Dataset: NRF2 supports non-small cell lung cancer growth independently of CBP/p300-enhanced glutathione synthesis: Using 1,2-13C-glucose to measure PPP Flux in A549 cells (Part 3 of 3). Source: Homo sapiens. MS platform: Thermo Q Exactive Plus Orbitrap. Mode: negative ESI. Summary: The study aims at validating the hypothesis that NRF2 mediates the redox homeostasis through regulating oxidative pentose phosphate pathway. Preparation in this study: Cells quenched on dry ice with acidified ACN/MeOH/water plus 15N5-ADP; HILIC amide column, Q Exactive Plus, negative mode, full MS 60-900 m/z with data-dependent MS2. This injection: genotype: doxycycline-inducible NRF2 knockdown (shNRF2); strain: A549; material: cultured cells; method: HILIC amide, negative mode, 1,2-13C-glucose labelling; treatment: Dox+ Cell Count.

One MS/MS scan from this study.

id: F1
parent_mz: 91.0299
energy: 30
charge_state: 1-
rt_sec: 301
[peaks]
50.0023 ... 45 "C3N- loss of C2H3N"
61.9957 ... 14
89.0139 ... 15
91.0295 ... 999 "C5H3N2- precursor"
Assignment: Ion C5H3N2-, likely [M-H]- of C5H4N2; structure open. This scan alone may not settle the call. (p = 0.78)
